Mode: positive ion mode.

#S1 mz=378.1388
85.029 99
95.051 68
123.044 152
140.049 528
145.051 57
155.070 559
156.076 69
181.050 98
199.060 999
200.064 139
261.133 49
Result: Best ion formula, uncertain: C15H24NO10+. Likely class: Tannins. A better scan would help confirm this. Elutes at 1.0 min.

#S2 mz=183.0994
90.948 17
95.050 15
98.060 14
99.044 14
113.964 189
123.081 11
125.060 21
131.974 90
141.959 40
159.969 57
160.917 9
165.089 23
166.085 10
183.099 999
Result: Best ion formula, uncertain: C6H11N6O+. A better scan would help confirm this. Elutes at 0.9 min.

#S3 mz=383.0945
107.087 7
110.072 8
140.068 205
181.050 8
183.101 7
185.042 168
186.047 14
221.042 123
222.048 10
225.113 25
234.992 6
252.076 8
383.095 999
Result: Assigned ions: 225.113 C12H17O4+, 221.042 C9H10NaO5+, 185.042 C6H10NaO5+. The ion is C15H20NaO10+. Elutes at 1.0 min.

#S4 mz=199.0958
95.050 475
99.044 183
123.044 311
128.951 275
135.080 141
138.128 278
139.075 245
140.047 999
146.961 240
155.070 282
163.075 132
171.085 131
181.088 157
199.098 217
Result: Ion C10H15O4+, likely [M+H]+ of C10H14O4; structure open. A better scan would help confirm this. Elutes at 0.9 min.

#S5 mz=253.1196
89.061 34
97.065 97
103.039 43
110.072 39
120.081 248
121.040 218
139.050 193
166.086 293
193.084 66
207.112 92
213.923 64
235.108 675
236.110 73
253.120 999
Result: Ion C12H17N2O4+, likely [M+H]+ of C12H16N2O4; structure open. Elutes at 0.8 min.

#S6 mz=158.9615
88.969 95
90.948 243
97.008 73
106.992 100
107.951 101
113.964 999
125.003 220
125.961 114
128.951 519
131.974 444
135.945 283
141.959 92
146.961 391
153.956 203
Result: Likely inorganic or metal-containing ion. Elutes at 0.9 min.

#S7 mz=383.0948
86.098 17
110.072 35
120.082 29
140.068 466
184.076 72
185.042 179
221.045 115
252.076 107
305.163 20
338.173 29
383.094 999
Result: Fragments: 221.045 C11H9O5+, 185.042 C6H10NaO5+. The ion is C15H20NaO10+. Elutes at 0.8 min.

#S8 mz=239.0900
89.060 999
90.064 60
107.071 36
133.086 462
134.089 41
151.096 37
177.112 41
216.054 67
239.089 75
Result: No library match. No formula scored well. Fragments with one fitting formula: 133.086 C6H13O3+, 89.060 C4H9O2+. Often a marker: 133.086 (polyethylene glycol unit), 89.060 (polyethylene glycol unit); isomers are possible. Elutes at 1.0 min.

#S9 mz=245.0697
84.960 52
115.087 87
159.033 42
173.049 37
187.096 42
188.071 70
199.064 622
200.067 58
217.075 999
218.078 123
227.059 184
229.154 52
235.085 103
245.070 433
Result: Likely metal adduct ion. Elutes at 1.0 min.

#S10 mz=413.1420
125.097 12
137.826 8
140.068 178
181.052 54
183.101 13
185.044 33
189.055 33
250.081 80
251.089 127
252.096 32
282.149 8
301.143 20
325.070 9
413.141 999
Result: Fragment formulas: 251.089 C11H16NaO5+, 189.055 C11H9O3+, 185.044 C8H9O5+. Ion C17H26NaO10+, likely [M+Na]+ of C17H26O10; structure open. Elutes at 0.9 min.
Structure candidates for C17H26O10 [M+Na]+, most likely first: COc1cc(CC(O)CO)cc(OC)c1OC1OC(CO)C(O)C(O)C1O (0.50); something else (0.50)

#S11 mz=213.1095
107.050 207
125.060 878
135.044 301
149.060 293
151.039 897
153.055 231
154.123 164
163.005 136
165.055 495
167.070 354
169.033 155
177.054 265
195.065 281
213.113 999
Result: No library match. No formula scored well. Fragments with one fitting formula: 153.055 C8H9O3+. Elutes at 1.0 min.

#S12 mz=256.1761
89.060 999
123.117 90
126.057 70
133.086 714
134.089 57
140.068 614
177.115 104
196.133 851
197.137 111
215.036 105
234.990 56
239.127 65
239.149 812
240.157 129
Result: Best ion formula, uncertain: C10H26NO6+. This ion alone may not settle the call. Elutes at 1.0 min.

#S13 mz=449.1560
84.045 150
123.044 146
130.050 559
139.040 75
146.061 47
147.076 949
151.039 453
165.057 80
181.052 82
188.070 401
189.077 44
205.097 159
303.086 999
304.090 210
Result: Fragment formulas: 303.086 C16H15O6+, 147.076 C5H11N2O3+, 130.050 C5H8NO3+. Ion C21H25N2O9+, likely [M+H]+ of C21H24N2O9; structure open. Elutes at 1.1 min.
Structure candidates for C21H24N2O9 [M+H]+, most likely first: NC(=O)CCC(NCc1c(O)cc(O)c2c1OC(c1ccc(O)c(O)c1)C(O)C2)C(=O)O (in silico) (0.15); something else (0.85)

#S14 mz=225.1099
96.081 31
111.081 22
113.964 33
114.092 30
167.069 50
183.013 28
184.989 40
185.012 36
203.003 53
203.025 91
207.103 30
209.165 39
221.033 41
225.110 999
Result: Fragment formulas: 167.069 C7H12NaO3+, 111.081 C7H11O+. Best ion formula, uncertain: C10H18NaO4+. Elutes at 0.9 min.

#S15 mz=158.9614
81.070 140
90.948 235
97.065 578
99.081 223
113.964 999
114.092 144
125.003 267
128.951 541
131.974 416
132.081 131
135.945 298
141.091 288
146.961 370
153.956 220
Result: Probably not a sample metabolite as such: iron adduct ion, FeC3H5NO3+. Elutes at 1.1 min.

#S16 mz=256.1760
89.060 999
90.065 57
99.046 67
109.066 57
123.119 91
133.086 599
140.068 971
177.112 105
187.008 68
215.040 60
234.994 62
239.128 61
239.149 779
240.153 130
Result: Best ion formula, uncertain: C10H26NO6+. A better scan would help confirm this. Elutes at 0.8 min.
Structure candidates for C10H22O6 [M+NH4]+, most likely first: pentaethylene glycol, OCCOCCOCCOCCOCCO (0.14); something else (0.86)

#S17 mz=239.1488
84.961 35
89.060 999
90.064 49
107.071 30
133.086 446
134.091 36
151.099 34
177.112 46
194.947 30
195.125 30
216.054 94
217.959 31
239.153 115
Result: [M+H]+ of C10H22O6; a weak lead is pentaethylene glycol, OCCOCCOCCOCCOCCO or something close to it. A better scan would help confirm this. Elutes at 1.1 min.
Structure candidates for C10H22O6 [M+H]+, most likely first: pentaethylene glycol, OCCOCCOCCOCCOCCO (0.46); something else (0.54)

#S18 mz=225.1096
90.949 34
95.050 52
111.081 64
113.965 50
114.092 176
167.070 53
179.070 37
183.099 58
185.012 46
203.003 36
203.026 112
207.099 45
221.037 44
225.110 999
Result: Best ion formula, uncertain: C10H18NaO4+. A better scan would help confirm this. Elutes at 1.0 min.

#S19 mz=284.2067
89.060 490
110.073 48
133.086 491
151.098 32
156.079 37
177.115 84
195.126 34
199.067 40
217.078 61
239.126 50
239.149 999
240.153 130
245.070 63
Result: Main product ions: 239.149 C10H23O6+, 133.086 C6H13O3+, 89.060 C4H9O2+. Tentatively 3,6,9,12,15-Pentaoxaheptadecan-1-ol, CCOCCOCCOCCOCCOCCO (C12H26O6, [M+NH4]+). Likely class: Organooxygen compounds. Elutes at 0.9 min.
Structure candidates for C12H26O6 [M+NH4]+, most likely first: 3,6,9,12,15-Pentaoxaheptadecan-1-ol, CCOCCOCCOCCOCCOCCO (0.53); something else (0.47)

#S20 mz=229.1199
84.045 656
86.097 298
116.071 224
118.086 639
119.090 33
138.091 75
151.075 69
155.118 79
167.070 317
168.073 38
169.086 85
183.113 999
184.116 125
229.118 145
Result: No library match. No formula scored well. Fragments with one fitting formula: 155.118 C8H15N2O+, 118.086 C5H12NO2+, 116.071 C5H10NO2+, 86.097 C5H12N+, 84.045 C4H6NO+. Often a marker: 86.097 (leucine or isoleucine immonium), 84.045 (glutamate or glutamine fragment); isomers are possible. Elutes at 0.9 min.

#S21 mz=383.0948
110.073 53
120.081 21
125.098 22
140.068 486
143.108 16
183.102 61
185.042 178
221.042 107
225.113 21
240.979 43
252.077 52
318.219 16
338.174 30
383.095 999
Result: Peaks explained: 225.113 C12H17O4+, 221.042 C9H10NaO5+, 185.042 C6H10NaO5+, 183.102 C10H15O3+. The ion is C15H20NaO10+. Elutes at 0.9 min.

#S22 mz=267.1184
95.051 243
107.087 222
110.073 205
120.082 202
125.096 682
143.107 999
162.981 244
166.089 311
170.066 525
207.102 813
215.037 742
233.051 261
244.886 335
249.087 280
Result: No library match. No formula scored well. Fragments with one fitting formula: 143.107 C8H15O2+. Elutes at 1.0 min.

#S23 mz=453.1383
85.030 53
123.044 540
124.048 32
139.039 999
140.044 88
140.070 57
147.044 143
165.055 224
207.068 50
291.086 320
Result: Main product ions: 139.039 C7H7O3+, 123.044 C7H7O2+. [M+H]+ of C21H24O11; a weak lead is Catechin 7-O-glucopyranoside, OCC1OC(Oc2cc(O)c3c(c2)OC(c2ccc(O)c(O)c2)C(O)C3)C(O)C(O)C1O or something close to it. Likely class: Flavonoids. Elutes at 0.9 min.
Structure candidates for C21H24O11 [M+H]+, most likely first: Catechin 7-O-glucopyranoside, OCC1OC(Oc2cc(O)c3c(c2)OC(c2ccc(O)c(O)c2)C(O)C3)C(O)C(O)C1O (0.50); Catechin-5-O-glucoside, OCC1OC(Oc2cc(O)cc3c2CC(O)C(c2ccc(O)c(O)c2)O3)C(O)C(O)C1O (0.17); Catechin 4'-O-glucopyranoside, OCC1OC(Oc2ccc(C3Oc4cc(O)cc(O)c4CC3O)cc2O)C(O)C(O)C1O (0.07); Catechin 3'-glucoside, OCC1OC(Oc2cc(C3Oc4cc(O)cc(O)c4CC3O)ccc2O)C(O)C(O)C1O (0.05); something else (0.21)

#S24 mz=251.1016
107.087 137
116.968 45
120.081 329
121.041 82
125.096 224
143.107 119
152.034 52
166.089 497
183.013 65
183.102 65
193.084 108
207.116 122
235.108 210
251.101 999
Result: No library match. No formula scored well. Fragments with one fitting formula: 143.107 C8H15O2+, 120.081 C8H10N+. Often a marker: 120.081 (phenylalanine immonium); isomers are possible. Elutes at 1.0 min.

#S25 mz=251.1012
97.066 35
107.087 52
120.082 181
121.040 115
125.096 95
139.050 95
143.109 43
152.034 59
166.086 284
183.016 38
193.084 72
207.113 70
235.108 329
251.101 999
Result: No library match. No formula scored well. Neutral losses: CO2 to 207.113. Fragments with one fitting formula: 139.050 C6H7N2O2+. Elutes at 0.9 min.

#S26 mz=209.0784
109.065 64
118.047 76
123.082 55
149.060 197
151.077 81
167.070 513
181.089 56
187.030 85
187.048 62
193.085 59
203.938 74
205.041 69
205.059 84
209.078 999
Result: Best ion formula, uncertain: C9H14NaO4+. A better scan would help confirm this. Elutes at 0.9 min.

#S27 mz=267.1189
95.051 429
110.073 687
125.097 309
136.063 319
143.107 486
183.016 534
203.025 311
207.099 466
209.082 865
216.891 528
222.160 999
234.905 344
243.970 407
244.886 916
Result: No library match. No formula scored well. Neutral losses: C2H4O2 to 207.099. Fragments with one fitting formula: 143.107 C8H15O2+. Elutes at 0.9 min.

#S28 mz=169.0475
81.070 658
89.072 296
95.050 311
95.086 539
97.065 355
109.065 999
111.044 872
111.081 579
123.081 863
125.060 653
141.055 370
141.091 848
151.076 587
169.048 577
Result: Best ion formula, uncertain: C6H10NaO4+. A better scan would help confirm this. Much of the strong signal is not assigned to this ion. Elutes at 0.8 min.

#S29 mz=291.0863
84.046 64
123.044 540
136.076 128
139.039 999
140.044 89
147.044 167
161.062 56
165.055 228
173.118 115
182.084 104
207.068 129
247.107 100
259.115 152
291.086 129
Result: Tentatively epicatechin, Oc1cc(O)c2c(c1)OC(c1ccc(O)c(O)c1)C(O)C2 (C15H14O6, [M+H]+). A better scan would help confirm this. Elutes at 1.1 min.
Structure candidates for C15H14O6 [M+H]+, most likely first: epicatechin, Oc1cc(O)c2c(c1)OC(c1ccc(O)c(O)c1)C(O)C2 (0.57); Oc1cc(O)c(CC2OC2c2ccc(O)c(O)c2)c(O)c1 (0.03); 2-(2,3-dihydroxyphenyl)-3,4-dihydro-2H-chromene-3,5,7-triol, Oc1cc(O)c2c(c1)OC(c1cccc(O)c1O)C(O)C2 (0.03); something else (0.37)

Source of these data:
Listed for the study as a whole: Homo sapiens, environmental samples
MS platform: Orbitrap (Q-Exactive)
Study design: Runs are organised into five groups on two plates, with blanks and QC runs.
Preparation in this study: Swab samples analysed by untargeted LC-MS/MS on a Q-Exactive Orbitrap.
Material: swab
